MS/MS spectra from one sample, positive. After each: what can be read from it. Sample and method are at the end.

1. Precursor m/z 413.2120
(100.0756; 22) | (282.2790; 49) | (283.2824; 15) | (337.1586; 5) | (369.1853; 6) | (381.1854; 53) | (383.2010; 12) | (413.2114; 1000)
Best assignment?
Neutral losses: CH2O to 383.2010, CH4O to 381.1854. Assigned ions: 381.1854 C14H26N6NaO5+, 100.0756 C5H10NO+. Tentatively Hexa(methoxymethyl)melamine, COCN(COC)c1nc(N(COC)COC)nc(N(COC)COC)n1 (C15H30N6O6, [M+Na]+). Confidence 0.53. It comes off at 601 s.
Structure candidates for C15H30N6O6 [M+Na]+, most likely first: 0.53 Hexa(methoxymethyl)melamine, COCN(COC)c1nc(N(COC)COC)nc(N(COC)COC)n1; 0.07 COCN(CCO)c1nc(N(COC)COC)nc(N(COC)COC)n1; 0.03 COCN(CCO)c1nc(N(CCO)CCO)nc(N(COC)COC)n1; 0.37 other

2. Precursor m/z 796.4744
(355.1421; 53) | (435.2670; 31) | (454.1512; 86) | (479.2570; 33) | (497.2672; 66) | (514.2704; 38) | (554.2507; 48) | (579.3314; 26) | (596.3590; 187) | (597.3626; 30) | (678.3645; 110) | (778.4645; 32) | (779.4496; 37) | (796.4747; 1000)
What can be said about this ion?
Neutral losses: NH3 to 779.4496, H2O to 778.4645. It comes off at 602 s.

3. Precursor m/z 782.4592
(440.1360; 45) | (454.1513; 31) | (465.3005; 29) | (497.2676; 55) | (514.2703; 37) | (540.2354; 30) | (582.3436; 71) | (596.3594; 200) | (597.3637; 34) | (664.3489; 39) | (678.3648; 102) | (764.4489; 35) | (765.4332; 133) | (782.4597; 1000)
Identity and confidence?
Neutral losses: NH3 to 765.4332, H2O to 764.4489. It comes off at 602 s.

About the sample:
Organism: Micromonospora chokoriensis
Acquired on: Q Exactive
Run details: medium: A1 agar; extract: Bligh and Dyer extraction, lower layer, methanol reconstituted; method: Q Exactive
Data set: Micromonospora DesFerrioxamines
